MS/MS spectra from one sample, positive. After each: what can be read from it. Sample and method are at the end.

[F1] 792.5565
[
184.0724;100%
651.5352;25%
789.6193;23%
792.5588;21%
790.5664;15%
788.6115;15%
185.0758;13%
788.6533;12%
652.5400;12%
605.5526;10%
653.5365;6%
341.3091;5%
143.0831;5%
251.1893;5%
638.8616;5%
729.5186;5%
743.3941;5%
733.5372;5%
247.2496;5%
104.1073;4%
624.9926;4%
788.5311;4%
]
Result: Ion formula probably C45H79NO8P+. Likely class: Glycerophospholipids. Elutes at 8.9 min.
Peaks: 104.1073 C5H14NO+ | 184.0724 C5H15NO4P+ | 605.5526 C39H73O4+ | 651.5352 C43H71O4+ | 729.5186 C44H74O6P+ loss of CH5NO2 | 792.5588 precursor

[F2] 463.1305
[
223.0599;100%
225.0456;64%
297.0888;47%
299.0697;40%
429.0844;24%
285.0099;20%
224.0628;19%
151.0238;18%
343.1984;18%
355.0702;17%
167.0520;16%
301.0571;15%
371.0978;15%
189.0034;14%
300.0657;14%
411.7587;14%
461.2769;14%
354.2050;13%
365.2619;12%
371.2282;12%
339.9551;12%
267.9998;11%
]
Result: Ion formula probably C23H22F3N2O3S+. This scan alone may not settle the call. Elutes at 9.4 min.
Peaks: 429.0844 C22H16F3N2O2S+ loss of CH6O

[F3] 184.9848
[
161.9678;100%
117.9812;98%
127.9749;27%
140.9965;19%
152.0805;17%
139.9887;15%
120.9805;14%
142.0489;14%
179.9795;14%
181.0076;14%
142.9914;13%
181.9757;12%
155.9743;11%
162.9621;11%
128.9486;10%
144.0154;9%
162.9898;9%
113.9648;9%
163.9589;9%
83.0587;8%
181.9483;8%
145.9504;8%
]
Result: Likely inorganic or metal-containing ion. This scan alone may not settle the call. Elutes at 8.8 min.

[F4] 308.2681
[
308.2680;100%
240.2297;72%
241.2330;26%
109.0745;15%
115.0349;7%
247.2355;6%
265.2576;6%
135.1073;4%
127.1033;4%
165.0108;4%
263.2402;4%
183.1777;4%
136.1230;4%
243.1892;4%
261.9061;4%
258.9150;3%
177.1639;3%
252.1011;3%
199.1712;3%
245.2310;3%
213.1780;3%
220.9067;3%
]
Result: Likely formula C18H33N3O ([M+H]+, ion C18H34N3O+). This scan alone may not settle the call. Elutes at 7.7 min.
Peaks: 109.0745 C6H9N2+ | 177.1639 C13H21+ | 240.2297 C15H30NO+ loss of C3H4N2 | 308.2680 precursor
Chance of each structure for C18H33N3O [M+H]+: CCCCCCCCCCCC(=O)NCCCn1cccn1 (in silico) (0.12) | N-(3-imidazol-1-ylpropyl)dodecanamide, CCCCCCCCCCCC(=O)NCCCn1ccnc1 (0.03) | not listed (0.85)

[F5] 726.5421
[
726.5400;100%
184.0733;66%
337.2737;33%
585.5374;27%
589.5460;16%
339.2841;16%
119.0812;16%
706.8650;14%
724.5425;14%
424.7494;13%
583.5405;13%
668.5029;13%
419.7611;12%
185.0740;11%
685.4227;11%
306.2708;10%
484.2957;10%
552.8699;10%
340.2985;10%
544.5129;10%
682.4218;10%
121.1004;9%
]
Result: Ion formula probably C41H77NO7P+. Elutes at 9.8 min.
Peaks: 121.1004 C9H13+ | 184.0733 C5H15NO4P+ | 337.2737 C21H37O3+ | 340.2985 C24H38N+ | 585.5374 C36H74O3P+ | 668.5029 C38H71NO6P+ loss of C3H6O | 726.5400 precursor

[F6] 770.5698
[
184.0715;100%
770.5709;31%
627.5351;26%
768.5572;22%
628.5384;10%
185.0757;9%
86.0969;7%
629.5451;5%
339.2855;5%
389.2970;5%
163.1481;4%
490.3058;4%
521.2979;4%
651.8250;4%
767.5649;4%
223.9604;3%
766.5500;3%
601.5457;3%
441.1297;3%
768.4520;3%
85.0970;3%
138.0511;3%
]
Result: Ion formula probably C43H81NO8P+. Likely class: Glycerophospholipids. Elutes at 9.8 min.
Peaks: 86.0969 C5H12N+ | 184.0715 C5H15NO4P+ | 339.2855 C21H39O3+ | 627.5351 C41H71O4+ | 770.5709 precursor

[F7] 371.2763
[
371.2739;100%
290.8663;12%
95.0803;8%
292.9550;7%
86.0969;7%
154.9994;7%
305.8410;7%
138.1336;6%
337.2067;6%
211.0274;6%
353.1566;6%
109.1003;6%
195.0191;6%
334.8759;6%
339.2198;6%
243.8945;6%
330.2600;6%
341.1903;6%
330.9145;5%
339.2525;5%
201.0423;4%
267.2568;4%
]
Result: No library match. No formula scored well. Precursor loses CH4O to 339.2525. Fragments with one fitting formula: 86.0969 C5H12N+. Possible markers: 86.0969 (leucine or isoleucine immonium). Elutes at 8.2 min.

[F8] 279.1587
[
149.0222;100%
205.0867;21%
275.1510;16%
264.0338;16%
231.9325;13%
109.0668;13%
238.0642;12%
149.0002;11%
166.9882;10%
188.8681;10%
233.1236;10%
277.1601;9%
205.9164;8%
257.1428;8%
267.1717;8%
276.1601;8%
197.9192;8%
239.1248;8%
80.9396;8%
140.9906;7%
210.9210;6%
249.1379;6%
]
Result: [M+H]+ of C16H22O4; probably Dibutyl phthalate, CCCCOC(=O)c1ccccc1C(=O)OCCCC or a near isomer. Likely class: Benzene and substituted derivatives. Elutes at 8.1 min.
Peaks: 149.0222 C8H5O3+ | 205.0867 C12H13O3+ loss of C4H10O
Chance of each structure for C16H22O4 [M+H]+: Dibutyl phthalate, CCCCOC(=O)c1ccccc1C(=O)OCCCC (0.34) | Butyl isobutyl phthalate, CCCCOC(=O)c1ccccc1C(=O)OCC(C)C (0.09) | Diisobutyl phthalate, CC(C)COC(=O)c1ccccc1C(=O)OCC(C)C (0.04) | not listed (0.53)

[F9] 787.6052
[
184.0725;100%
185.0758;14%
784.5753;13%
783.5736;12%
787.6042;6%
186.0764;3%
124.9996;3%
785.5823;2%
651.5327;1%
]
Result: Ion formula probably C44H85NO8P+. Likely class: Glycerophospholipids. What was isolated is the M+1 isotope of that ion. Elutes at 9.6 min.

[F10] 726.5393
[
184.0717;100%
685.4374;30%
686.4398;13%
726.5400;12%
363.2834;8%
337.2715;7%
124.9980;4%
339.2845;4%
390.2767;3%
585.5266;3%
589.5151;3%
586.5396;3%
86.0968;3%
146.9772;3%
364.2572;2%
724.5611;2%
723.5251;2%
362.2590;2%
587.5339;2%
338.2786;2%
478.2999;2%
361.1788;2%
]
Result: Ion formula probably C41H77NO7P+. Elutes at 11.0 min.
Peaks: 124.9980 C2H6O4P+ | 184.0717 C5H15NO4P+ | 337.2715 C21H37O3+ | 726.5400 precursor

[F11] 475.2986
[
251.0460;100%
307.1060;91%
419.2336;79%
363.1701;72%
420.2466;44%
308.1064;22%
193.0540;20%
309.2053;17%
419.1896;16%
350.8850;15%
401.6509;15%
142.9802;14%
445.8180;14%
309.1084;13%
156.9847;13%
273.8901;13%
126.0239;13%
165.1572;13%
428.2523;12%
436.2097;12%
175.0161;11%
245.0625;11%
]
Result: Ion formula probably C28H44O4P+. Elutes at 9.9 min.
Peaks: 251.0460 C12H12O4P+ | 307.1060 C16H20O4P+ | 363.1701 C20H28O4P+ | 419.2336 C24H36O4P+ loss of C4H8
Chance of each structure for C28H43O4P [M+H]+: CC(C)(C)CC(C)(C)c1ccc(OP(=O)(O)Oc2ccc(C(C)(C)CC(C)(C)C)cc2)cc1 (0.12) | bis(2,4-ditert-butylphenyl) hydrogen phosphate, CC(C)(C)c1ccc(OP(=O)(O)Oc2ccc(C(C)(C)C)cc2C(C)(C)C)c(C(C)(C)C)c1 (0.04) | bis(4-octylphenyl) hydrogen phosphate, CCCCCCCCc1ccc(OP(=O)(O)Oc2ccc(CCCCCCCC)cc2)cc1 (0.03) | not listed (0.81)

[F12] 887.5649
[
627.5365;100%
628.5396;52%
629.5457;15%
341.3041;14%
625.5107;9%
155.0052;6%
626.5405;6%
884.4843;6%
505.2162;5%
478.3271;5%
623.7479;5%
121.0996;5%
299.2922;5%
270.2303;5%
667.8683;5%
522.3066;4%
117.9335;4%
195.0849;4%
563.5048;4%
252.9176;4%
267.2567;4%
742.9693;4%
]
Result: Probably PI 38:4, C47H83O13P, as [M+H]+. Elutes at 9.1 min.
Peaks: 121.0996 C9H13+ | 195.0849 C7H15O6+ | 299.2922 C19H39O2+ | 341.3041 C21H41O3+ | 505.2162 C23H38O10P+ | 563.5048 C36H67O4+ | 627.5365 C41H71O4+

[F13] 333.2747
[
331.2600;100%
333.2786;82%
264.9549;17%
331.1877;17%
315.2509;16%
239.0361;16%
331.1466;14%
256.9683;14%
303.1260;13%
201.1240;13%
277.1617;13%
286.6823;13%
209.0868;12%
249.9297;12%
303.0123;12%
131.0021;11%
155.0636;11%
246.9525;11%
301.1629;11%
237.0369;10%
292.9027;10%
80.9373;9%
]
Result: Ion formula probably C20H38NaO2+. This ion alone may not settle the call. Some main peaks are unassigned, so the spectrum may be mixed. Elutes at 7.0 min.

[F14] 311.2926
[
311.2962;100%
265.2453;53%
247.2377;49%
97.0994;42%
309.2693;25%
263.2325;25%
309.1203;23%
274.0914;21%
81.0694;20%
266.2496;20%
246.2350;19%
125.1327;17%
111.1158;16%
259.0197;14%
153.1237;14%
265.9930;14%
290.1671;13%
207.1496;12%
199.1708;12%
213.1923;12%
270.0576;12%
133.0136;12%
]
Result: Ion formula probably C20H39O2+. This scan alone may not settle the call. Some main peaks are unassigned, so the spectrum may be mixed. Elutes at 7.1 min.

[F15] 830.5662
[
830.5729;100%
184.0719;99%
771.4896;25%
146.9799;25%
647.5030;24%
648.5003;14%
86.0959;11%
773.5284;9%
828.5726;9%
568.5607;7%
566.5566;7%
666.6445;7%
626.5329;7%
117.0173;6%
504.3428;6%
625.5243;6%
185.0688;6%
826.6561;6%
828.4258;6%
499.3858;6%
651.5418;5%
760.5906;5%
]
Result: Probably PC 40:8, C48H80NO8P, as [M+H]+. Elutes at 10.4 min.
Peaks: 86.0959 C5H12N+ | 117.0173 C4H5O4+ | 184.0719 C5H15NO4P+ | 625.5243 C41H69O4+ | 771.4896 C45H72O8P+ loss of C3H9N | 830.5729 precursor

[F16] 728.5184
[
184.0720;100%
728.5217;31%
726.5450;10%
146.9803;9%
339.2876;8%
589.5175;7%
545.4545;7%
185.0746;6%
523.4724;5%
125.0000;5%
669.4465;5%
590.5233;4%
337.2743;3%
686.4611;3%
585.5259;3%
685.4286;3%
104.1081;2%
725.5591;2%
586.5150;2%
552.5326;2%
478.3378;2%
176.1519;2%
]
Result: Likely formula C40H74NO8P ([M+H]+, ion C40H75NO8P+). Likely class: Glycerophospholipids. Elutes at 10.4 min.
Peaks: 125.0000 C2H6O4P+ | 184.0720 C5H15NO4P+ | 339.2876 C21H39O3+ | 523.4724 C33H63O4+ | 545.4545 C35H61O4+ | 589.5175 C38H69O4+ | 669.4465 C37H66O8P+ loss of C3H9N | 728.5217 precursor

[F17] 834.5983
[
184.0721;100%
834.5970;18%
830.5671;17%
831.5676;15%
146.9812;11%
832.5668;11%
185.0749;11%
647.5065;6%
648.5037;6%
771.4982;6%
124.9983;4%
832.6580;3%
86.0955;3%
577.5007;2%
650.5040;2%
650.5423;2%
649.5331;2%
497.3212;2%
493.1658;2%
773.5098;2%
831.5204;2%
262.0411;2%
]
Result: Probably PC 40:6, C48H84NO8P, as [M+H]+. Elutes at 11.2 min.
Peaks: 124.9983 C2H6O4P+ | 184.0721 C5H15NO4P+ | 647.5065 C36H72O7P+ | 834.5970 precursor

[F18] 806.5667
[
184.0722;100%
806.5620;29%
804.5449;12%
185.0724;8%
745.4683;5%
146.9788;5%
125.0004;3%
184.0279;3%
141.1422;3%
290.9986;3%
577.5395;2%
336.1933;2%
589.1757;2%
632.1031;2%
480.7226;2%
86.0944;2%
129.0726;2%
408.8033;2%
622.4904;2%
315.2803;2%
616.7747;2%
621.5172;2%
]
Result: Likely formula C46H80NO8P ([M+H]+, ion C46H81NO8P+). Elutes at 9.0 min.
Peaks: 184.0722 C5H15NO4P+ | 806.5620 precursor

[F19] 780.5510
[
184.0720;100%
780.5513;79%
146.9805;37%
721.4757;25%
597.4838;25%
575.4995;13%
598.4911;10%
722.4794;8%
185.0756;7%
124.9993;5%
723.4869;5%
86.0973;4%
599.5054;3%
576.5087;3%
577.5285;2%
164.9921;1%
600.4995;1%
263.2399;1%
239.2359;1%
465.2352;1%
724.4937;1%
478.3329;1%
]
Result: Ion formula probably C42H80NNaO8P+. Likely class: Glycerophospholipids. Elutes at 11.2 min.
Peaks: 86.0973 C5H12N+ | 146.9805 C2H5NaO4P+ | 721.4757 C39H71NaO8P+ loss of C3H9N | 723.4869 C39H73NaO8P+ loss of C3H7N | 780.5513 precursor

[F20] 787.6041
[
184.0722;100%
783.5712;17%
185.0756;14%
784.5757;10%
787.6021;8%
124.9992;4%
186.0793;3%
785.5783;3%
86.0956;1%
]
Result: Ion formula probably C44H85NO8P+. What was isolated is the M+1 isotope of that ion. Elutes at 10.6 min.

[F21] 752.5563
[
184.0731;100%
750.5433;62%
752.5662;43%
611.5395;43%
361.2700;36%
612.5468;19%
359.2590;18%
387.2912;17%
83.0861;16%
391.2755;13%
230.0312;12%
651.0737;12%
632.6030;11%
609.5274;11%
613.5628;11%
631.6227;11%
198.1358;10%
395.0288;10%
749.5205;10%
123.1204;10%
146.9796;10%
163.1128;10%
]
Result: Ion formula probably C43H79NO7P+. Elutes at 9.3 min.
Peaks: 83.0861 C6H11+ | 163.1128 C11H15O+ | 184.0731 C5H15NO4P+ | 359.2590 C23H35O3+ | 361.2700 C23H37O3+ | 387.2912 C25H39O3+ | 611.5395 C41H71O3+ | 612.5468 C37H75NO3P+ | 632.6030 C41H78NO3+ | 752.5662 precursor

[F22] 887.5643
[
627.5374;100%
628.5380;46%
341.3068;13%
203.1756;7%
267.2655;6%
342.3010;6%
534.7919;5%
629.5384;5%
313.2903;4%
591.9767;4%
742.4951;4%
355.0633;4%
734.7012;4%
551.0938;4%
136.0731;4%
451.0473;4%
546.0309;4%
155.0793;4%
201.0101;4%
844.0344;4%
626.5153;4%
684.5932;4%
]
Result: Probably PI 38:4, C47H83O13P, as [M+H]+. Elutes at 8.1 min.
Peaks: 267.2655 C18H35O+ | 313.2903 C23H37+ | 341.3068 C21H41O3+ | 627.5374 C41H71O4+

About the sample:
Acquired on: maXis
Sample metadata: run type: blank
Data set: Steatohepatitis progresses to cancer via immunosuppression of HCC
Keywords: HCC, NAFLD, NASH
